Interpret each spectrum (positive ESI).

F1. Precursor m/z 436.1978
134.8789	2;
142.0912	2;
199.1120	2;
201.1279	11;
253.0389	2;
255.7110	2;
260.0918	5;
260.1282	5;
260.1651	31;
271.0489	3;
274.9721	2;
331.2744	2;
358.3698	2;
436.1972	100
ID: Precursor loses C6H8O6 to 260.1651. Formula candidates: C22H30NO8+ (46% of fragment height). CE 25.

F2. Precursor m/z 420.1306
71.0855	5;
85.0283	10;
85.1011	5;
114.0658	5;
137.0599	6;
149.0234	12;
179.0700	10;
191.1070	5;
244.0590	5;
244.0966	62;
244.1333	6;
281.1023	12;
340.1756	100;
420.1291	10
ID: Small ions: 137.0599 C8H9O2+, 85.1011 C6H13+, 85.0283 C4H5O2+, 71.0855 C5H11+. CE 25.

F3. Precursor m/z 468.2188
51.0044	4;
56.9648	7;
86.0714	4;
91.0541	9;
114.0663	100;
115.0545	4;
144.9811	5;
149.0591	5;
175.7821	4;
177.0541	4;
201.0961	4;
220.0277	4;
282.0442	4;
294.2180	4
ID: Small ions: 114.0663 C4H8N3O+, 91.0541 C7H7+. CE 80.

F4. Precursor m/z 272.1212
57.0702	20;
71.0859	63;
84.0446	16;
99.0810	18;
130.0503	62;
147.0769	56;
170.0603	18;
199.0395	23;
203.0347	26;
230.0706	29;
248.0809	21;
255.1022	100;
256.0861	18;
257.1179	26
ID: Small ions: 147.0769 C5H11N2O3+, 130.0503 C5H8NO3+, 84.0446 C4H6NO+, 71.0859 C5H11+, 57.0702 C4H9+. Commonly read as 84.0446 (glutamate or glutamine fragment), though other structures fit. CE 25.

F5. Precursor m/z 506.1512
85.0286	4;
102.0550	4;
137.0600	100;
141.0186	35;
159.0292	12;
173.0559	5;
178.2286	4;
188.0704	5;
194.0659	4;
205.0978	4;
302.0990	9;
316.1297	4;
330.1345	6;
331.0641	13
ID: Tentative composition C20H28NO14+. A better scan would help confirm this. CE 25.
Peaks: m/z 330.1345 C18H20NO5+; m/z 194.0659 C6H12NO6+; m/z 188.0704 C11H10NO2+; m/z 159.0292 C6H7O5+; m/z 141.0186 C6H5O4+; m/z 137.0600 C8H9O2+; m/z 85.0286 C4H5O2+

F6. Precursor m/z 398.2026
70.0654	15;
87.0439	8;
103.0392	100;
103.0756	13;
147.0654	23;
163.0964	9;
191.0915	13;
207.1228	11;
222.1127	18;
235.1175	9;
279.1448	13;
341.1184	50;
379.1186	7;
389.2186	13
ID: Tentative composition C16H32NO10+. CE 25.
Peaks: m/z 279.1448 C12H23O7+; m/z 235.1175 C10H19O6+; m/z 207.1228 C9H19O5+; m/z 191.0915 C8H15O5+; m/z 163.0964 C7H15O4+; m/z 147.0654 C6H11O4+; m/z 103.0756 C5H11O2+; m/z 103.0392 C4H7O3+; m/z 87.0439 C4H7O2+; m/z 70.0654 C4H8N+

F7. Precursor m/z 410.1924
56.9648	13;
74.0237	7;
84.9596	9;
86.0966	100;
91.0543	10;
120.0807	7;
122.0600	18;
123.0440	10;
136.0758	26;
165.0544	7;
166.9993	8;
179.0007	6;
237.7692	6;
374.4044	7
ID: Small ions: 136.0758 C8H10NO+, 123.0440 C7H7O2+, 122.0600 C7H8NO+, 120.0807 C8H10N+, 91.0543 C7H7+, 86.0966 C5H12N+, 74.0237 C2H4NO2+. Commonly read as 136.0758 (tyrosine immonium), 86.0966 (leucine or isoleucine immonium), though other structures fit. Formula candidates: C19H28N3O7+ (59% of fragment height). CE 60.

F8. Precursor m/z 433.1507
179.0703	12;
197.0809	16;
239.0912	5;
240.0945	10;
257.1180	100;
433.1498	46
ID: Precursor loses C6H8O6 to 257.1180. CE 25.

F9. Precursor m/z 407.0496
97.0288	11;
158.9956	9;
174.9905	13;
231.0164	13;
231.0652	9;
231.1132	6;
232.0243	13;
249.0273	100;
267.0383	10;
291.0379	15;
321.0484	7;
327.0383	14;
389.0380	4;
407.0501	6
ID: Precursor loses C6H8O6 to 231.0164. Small ions: 97.0288 C5H5O2+. Formula candidates: C14H16ClN2O10+ (92% of fragment height). CE 25.

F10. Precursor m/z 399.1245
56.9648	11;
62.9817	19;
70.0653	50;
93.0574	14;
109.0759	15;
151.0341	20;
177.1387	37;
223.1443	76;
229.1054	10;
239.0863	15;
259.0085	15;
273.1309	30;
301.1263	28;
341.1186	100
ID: Small ions: 109.0759 C6H9N2+, 70.0653 C4H8N+. Commonly read as 70.0653 (proline immonium), though other structures fit. CE 60.

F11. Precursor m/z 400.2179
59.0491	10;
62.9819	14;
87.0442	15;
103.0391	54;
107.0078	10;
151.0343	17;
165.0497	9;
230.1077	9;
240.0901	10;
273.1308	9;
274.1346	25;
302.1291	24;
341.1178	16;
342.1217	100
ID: Tentative composition C16H34NO10+. A better scan would help confirm this. Much of the strong signal is not assigned to this ion. CE 60.

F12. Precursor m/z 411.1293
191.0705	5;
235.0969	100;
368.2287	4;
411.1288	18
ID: Tentative composition C19H23O10+. CE 25.
Peaks: m/z 411.1288 precursor; m/z 235.0969 C13H15O4+; m/z 191.0705 C11H11O3+

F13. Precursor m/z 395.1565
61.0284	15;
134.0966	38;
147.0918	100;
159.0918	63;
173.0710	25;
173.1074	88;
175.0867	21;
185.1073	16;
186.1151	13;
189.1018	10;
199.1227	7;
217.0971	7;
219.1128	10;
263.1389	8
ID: C17H23N4O7+; most likely C17H22N4O7 as [M+H]+. No structure assigned. CE 50.
Peaks: m/z 263.1389 C14H19N2O3+; m/z 219.1128 C12H15N2O2+; m/z 217.0971 C12H13N2O2+; m/z 199.1227 C13H15N2+; m/z 189.1018 C11H13N2O+; m/z 186.1151 C12H14N2+•; m/z 185.1073 C12H13N2+; m/z 175.0867 C10H11N2O+; m/z 173.1074 C11H13N2+; m/z 173.0710 C10H9N2O+; m/z 159.0918 C10H11N2+; m/z 147.0918 C9H11N2+; m/z 134.0966 C9H12N+; m/z 61.0284 C2H5O2+

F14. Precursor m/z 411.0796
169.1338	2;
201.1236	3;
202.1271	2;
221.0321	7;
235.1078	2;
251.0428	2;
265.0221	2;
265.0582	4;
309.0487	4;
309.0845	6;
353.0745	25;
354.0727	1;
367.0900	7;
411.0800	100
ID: Precursor loses CO2 to 367.0900. Small ions: 169.1338 C9H17N2O+. Formula candidates: C12H17N6NaO7P+ (89% of fragment height). CE 25.

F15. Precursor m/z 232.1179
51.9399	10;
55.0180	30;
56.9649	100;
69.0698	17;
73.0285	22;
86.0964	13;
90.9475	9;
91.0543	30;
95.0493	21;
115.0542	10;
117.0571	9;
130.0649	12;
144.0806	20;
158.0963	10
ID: Composition C10H18NO5+; not identified further. Likely class: Carboxylic acids and derivatives. A better scan would help confirm this. CE 80.
Peaks: m/z 130.0649 C9H8N+; m/z 115.0542 C9H7+; m/z 95.0493 C6H7O+; m/z 91.0543 C7H7+; m/z 86.0964 C5H12N+; m/z 73.0285 C3H5O2+; m/z 69.0698 C5H9+; m/z 55.0180 C3H3O+

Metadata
Organism listed for the study: Homo sapiens
Data set: Recurrent unidentified spectra of human urine (consensus spectra)
